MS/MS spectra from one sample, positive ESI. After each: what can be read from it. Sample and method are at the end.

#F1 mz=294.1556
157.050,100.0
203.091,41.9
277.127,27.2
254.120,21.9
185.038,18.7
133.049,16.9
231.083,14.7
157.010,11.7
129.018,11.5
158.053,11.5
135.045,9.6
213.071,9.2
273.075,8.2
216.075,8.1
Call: [M+NH4]+ of C12H20O7; best candidate, uncertain: Triethyl citrate, CCOC(=O)CC(O)(CC(=O)OCC)C(=O)OCC. tR 350 s.
Candidates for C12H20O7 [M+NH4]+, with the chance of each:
Triethyl citrate, CCOC(=O)CC(O)(CC(=O)OCC)C(=O)OCC (62%)
other (38%)
Peak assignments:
277.127 C12H21O7+ (NH3 lost)
203.091 C9H15O5+ (C3H9NO2 lost)
157.050 C7H9O4+
135.045 C8H7O2+
133.049 C5H9O4+
129.018 C5H5O4+

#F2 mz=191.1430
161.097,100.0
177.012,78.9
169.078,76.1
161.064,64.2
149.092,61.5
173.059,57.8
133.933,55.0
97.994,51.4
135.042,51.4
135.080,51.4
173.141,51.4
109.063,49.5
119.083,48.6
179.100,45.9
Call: Losses from the precursor: C4H8 to 135.080. tR 350 s.

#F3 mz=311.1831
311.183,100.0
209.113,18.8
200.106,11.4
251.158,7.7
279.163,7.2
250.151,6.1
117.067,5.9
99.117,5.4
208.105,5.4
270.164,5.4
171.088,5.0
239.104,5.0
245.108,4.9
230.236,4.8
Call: Low-mass fragments fit 99.117 C7H15+. tR 351 s.

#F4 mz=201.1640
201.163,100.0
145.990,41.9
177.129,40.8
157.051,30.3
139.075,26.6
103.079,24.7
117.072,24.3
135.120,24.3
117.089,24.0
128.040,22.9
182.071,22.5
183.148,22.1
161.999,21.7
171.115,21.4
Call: Ion formula C15H21+; adduct and structure open. A better scan would help confirm this. Much of the strong signal is not assigned to this ion. tR 351 s.

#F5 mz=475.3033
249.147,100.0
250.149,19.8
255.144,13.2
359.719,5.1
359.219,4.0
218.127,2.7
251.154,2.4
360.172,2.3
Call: [2M+Na]+ of C13H22O3; best candidate, uncertain: Methyl dihydrojasmonate, CCCCCC1C(=O)CCC1CC(=O)OC. This ion alone may not settle the call. tR 352 s.

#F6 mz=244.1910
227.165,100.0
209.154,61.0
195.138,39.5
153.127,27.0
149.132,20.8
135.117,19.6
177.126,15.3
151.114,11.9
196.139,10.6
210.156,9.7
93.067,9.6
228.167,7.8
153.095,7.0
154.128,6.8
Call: [M+NH4]+ of C13H22O3; probably Methyl dihydrojasmonate, CCCCCC1C(=O)CCC1CC(=O)OC or a near isomer. tR 353 s.
Candidates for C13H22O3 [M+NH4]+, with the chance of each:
Methyl dihydrojasmonate, CCCCCC1C(=O)CCC1CC(=O)OC (36%)
methyl 2-(3-oxo-1-pentylcyclopentyl)acetate, CCCCCC1(CC(=O)OC)CCC(=O)C1 (4%)
methyl 2-(5-tert-butyl-2-oxocyclohexyl)acetate, COC(=O)CC1CC(C(C)(C)C)CCC1=O (3%)
methyl (3S)-3-[(1S)-2-oxocyclopentyl]heptanoate, CCCCC(CC(=O)OC)C1CCCC1=O (3%)
other (54%)
Peak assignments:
227.165 C13H23O3+ (NH3 lost)
209.154 C13H21O2+ (H2O + NH3 lost)
195.138 C12H19O2+ (CH7NO lost)
177.126 C12H17O+ (CH9NO2 lost)
153.127 C10H17O+ (C3H9NO2 lost)
149.132 C11H17+ (C2H9NO3 lost)
135.117 C10H15+

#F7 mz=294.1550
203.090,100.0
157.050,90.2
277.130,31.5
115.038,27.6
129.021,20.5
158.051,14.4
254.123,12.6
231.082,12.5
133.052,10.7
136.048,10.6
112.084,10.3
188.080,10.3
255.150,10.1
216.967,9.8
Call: Tentative composition C12H24NO7+. tR 355 s.
Peak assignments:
277.130 C12H21O7+ (NH3 lost)
254.123 C9H20NO7+ (C3H4 lost)
203.090 C9H15O5+ (C3H9NO2 lost)
157.050 C7H9O4+
115.038 C5H7O3+

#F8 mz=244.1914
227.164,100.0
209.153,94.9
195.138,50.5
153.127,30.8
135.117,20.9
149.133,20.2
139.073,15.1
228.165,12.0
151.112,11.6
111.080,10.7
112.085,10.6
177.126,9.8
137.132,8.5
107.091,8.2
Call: [M+NH4]+ of C13H22O3; probably Methyl dihydrojasmonate, CCCCCC1C(=O)CCC1CC(=O)OC or a near isomer. tR 355 s.
Candidates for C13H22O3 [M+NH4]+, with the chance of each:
Methyl dihydrojasmonate, CCCCCC1C(=O)CCC1CC(=O)OC (35%)
methyl 2-(3-oxo-1-pentylcyclopentyl)acetate, CCCCCC1(CC(=O)OC)CCC(=O)C1 (4%)
methyl 2-(5-tert-butyl-2-oxocyclohexyl)acetate, COC(=O)CC1CC(C(C)(C)C)CCC1=O (3%)
methyl (3S)-3-[(1S)-2-oxocyclopentyl]heptanoate, CCCCC(CC(=O)OC)C1CCCC1=O (3%)
other (55%)
Peak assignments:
227.164 C13H23O3+ (NH3 lost)
209.153 C13H21O2+ (H2O + NH3 lost)
195.138 C12H19O2+ (CH7NO lost)
153.127 C10H17O+ (C3H9NO2 lost)
151.112 C10H15O+ (C3H11NO2 lost)
149.133 C11H17+ (C2H9NO3 lost)
137.132 C10H17+
135.117 C10H15+
111.080 C7H11O+

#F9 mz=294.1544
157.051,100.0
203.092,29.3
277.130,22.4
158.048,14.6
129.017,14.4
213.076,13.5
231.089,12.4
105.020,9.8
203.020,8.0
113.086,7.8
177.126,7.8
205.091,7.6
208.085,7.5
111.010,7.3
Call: [M+NH4]+ of C12H20O7; best candidate, uncertain: Triethyl citrate, CCOC(=O)CC(O)(CC(=O)OCC)C(=O)OCC. tR 356 s.
Candidates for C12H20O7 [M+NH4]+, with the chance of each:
Triethyl citrate, CCOC(=O)CC(O)(CC(=O)OCC)C(=O)OCC (56%)
other (44%)
Peak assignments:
277.130 C12H21O7+ (NH3 lost)
213.076 C10H13O5+ (C2H11NO2 lost)
203.092 C9H15O5+ (C3H9NO2 lost)
157.051 C7H9O4+

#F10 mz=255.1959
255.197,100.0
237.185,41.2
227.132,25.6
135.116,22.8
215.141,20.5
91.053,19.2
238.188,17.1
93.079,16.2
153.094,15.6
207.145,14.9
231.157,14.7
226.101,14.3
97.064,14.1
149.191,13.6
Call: Ion formula C15H27O3+; adduct and structure open. Much of the strong signal is not assigned to this ion. tR 358 s.

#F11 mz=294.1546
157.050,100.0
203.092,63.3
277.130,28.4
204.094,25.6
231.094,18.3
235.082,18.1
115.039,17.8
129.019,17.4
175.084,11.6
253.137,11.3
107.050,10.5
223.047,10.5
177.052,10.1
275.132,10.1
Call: [M+NH4]+ of C12H20O7; a weak lead is Triethyl citrate, CCOC(=O)CC(O)(CC(=O)OCC)C(=O)OCC or something close to it. tR 359 s.
Candidates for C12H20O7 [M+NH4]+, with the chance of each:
Triethyl citrate, CCOC(=O)CC(O)(CC(=O)OCC)C(=O)OCC (32%)
triethyl 1-hydroxypropane-1,2,3-tricarboxylate, CCOC(=O)CC(C(=O)OCC)C(O)C(=O)OCC (4%)
other (64%)
Peak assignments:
277.130 C12H21O7+ (NH3 lost)
235.082 C9H15O7+ (C3H9N lost)
203.092 C9H15O5+ (C3H9NO2 lost)
157.050 C7H9O4+
129.019 C5H5O4+
115.039 C5H7O3+
107.050 C7H7O+

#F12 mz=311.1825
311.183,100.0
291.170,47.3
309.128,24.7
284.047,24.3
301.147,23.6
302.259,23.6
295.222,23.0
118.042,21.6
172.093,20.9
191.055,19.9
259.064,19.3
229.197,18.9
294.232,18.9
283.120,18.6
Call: Tentative composition C12H27N2O7+. This ion alone may not settle the call. Much of the strong signal is not assigned to this ion. tR 360 s.

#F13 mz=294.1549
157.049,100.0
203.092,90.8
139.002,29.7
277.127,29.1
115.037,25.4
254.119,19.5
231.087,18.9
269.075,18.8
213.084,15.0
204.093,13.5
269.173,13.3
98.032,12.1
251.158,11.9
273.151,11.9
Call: [M+NH4]+ of C12H20O7; best candidate, uncertain: Triethyl citrate, CCOC(=O)CC(O)(CC(=O)OCC)C(=O)OCC. tR 360 s.
Candidates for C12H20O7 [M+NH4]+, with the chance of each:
Triethyl citrate, CCOC(=O)CC(O)(CC(=O)OCC)C(=O)OCC (62%)
triethyl 1-hydroxypropane-1,2,3-tricarboxylate, CCOC(=O)CC(C(=O)OCC)C(O)C(=O)OCC (6%)
other (32%)
Peak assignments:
277.127 C12H21O7+ (NH3 lost)
231.087 C10H15O6+ (C2H9NO lost)
203.092 C9H15O5+ (C3H9NO2 lost)
157.049 C7H9O4+

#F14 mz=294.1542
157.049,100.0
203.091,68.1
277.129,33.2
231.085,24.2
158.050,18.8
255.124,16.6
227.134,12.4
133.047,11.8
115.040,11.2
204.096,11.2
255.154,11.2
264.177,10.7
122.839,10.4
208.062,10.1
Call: [M+NH4]+ of C12H20O7; best candidate, uncertain: Triethyl citrate, CCOC(=O)CC(O)(CC(=O)OCC)C(=O)OCC. tR 363 s.
Candidates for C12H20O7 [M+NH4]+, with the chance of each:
Triethyl citrate, CCOC(=O)CC(O)(CC(=O)OCC)C(=O)OCC (56%)
other (44%)
Peak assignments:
277.129 C12H21O7+ (NH3 lost)
231.085 C10H15O6+ (C2H9NO lost)
203.091 C9H15O5+ (C3H9NO2 lost)
157.049 C7H9O4+
115.040 C5H7O3+

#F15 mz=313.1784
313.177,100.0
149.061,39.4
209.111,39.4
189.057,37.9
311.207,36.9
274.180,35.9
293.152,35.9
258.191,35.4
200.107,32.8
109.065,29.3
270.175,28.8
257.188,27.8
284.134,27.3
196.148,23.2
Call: Tentative composition C20H25O3+. This spectrum alone may not be enough to confirm it. Much of the strong signal is not assigned to this ion. tR 364 s.

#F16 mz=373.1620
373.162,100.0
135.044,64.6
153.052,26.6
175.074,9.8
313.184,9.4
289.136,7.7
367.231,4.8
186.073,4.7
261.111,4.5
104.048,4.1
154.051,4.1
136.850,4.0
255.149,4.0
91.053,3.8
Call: Candidate ion formulas, none certain: C17H29N2O3S2+ 0.10. tR 365 s.

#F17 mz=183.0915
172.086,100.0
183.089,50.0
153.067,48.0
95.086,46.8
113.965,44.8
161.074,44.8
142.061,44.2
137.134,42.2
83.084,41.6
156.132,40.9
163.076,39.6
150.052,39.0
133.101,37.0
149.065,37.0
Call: Unassigned. tR 369 s.

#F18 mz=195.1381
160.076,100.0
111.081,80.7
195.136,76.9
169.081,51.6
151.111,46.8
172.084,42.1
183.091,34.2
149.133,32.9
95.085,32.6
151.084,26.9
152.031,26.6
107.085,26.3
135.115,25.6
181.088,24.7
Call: Ion formula C12H19O2+; adduct and structure open. Much of the strong signal is not assigned to this ion. tR 371 s.

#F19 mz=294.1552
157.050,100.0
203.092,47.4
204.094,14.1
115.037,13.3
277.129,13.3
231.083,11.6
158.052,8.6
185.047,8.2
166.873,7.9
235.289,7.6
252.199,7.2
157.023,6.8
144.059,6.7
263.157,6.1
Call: [M+NH4]+ of C12H20O7; best candidate, uncertain: Triethyl citrate, CCOC(=O)CC(O)(CC(=O)OCC)C(=O)OCC. tR 371 s.
Candidates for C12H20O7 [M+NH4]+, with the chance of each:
Triethyl citrate, CCOC(=O)CC(O)(CC(=O)OCC)C(=O)OCC (56%)
triethyl 1-hydroxypropane-1,2,3-tricarboxylate, CCOC(=O)CC(C(=O)OCC)C(O)C(=O)OCC (3%)
other (41%)
Peak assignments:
277.129 C12H21O7+ (NH3 lost)
203.092 C9H15O5+ (C3H9NO2 lost)
157.050 C7H9O4+
115.037 C5H7O3+

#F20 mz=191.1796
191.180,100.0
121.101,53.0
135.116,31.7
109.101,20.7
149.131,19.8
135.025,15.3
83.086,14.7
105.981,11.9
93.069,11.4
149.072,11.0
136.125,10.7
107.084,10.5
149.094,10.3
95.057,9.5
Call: Ion formula C14H23+; adduct and structure open. tR 375 s.

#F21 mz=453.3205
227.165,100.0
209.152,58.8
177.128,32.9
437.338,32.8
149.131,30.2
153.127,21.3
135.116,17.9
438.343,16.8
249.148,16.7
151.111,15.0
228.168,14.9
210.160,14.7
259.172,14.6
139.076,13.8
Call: Tentative composition C26H45O6+. tR 375 s.
Peak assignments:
249.148 C15H21O3+
227.165 C13H23O3+
209.152 C13H21O2+
177.128 C12H17O+
153.127 C10H17O+
151.111 C10H15O+
149.131 C11H17+
139.076 C8H11O2+
135.116 C10H15+

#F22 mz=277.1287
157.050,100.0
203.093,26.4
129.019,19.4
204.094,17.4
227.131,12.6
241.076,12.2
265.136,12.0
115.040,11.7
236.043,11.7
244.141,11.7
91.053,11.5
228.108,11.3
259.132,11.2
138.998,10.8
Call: [M+H]+ of C12H20O7; best candidate, uncertain: Triethyl citrate, CCOC(=O)CC(O)(CC(=O)OCC)C(=O)OCC. tR 378 s.

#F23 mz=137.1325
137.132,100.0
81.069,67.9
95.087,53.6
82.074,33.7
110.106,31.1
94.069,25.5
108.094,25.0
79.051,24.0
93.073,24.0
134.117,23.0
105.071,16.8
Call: Ion formula C10H17+; adduct and structure open. tR 378 s.

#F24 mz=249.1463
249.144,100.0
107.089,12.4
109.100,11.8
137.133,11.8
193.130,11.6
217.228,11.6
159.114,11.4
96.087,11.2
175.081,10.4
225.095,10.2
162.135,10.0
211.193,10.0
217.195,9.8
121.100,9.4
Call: Ion formula C13H22NaO3+; adduct and structure open. This ion alone may not settle the call. tR 388 s.

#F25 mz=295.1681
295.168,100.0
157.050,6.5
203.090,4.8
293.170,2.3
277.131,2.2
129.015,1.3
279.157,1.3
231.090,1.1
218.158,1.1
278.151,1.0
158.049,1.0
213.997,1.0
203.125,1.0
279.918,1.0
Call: Ion formula C18H24NaO2+; adduct and structure open. This ion alone may not settle the call. tR 389 s.

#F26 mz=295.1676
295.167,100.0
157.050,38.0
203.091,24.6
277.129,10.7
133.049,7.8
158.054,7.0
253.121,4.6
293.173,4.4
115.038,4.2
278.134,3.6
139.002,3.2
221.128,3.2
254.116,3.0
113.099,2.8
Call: Ion formula C18H24NaO2+; adduct and structure open. This ion alone may not settle the call. tR 392 s.

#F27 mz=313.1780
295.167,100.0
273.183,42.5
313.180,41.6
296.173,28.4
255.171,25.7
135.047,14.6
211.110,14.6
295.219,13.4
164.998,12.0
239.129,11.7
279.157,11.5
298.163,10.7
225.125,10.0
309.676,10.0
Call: Tentative composition C20H25O3+. This spectrum alone may not be enough to confirm it. tR 394 s.
Peak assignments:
313.180 C20H25O3+ precursor
295.167 C20H23O2+ (H2O lost)
211.110 C15H15O+

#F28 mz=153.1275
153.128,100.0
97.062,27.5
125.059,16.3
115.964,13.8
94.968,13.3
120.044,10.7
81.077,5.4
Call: Ion formula C10H17O+; adduct and structure open. A better scan would help confirm this. tR 394 s.

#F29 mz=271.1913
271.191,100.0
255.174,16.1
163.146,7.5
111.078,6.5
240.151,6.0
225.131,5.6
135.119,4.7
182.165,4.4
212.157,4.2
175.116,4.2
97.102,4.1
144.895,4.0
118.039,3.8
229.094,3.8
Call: Tentative composition C15H27O4+. A better scan would help confirm this. tR 398 s.

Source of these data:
Species named by the depositors: Homo sapiens
Instrument: maXis
Material: personal beauty product
Method: UPLC-Q-TOF maXis positive mode
Title: Personal Beauty products used during T0 and T7-T9
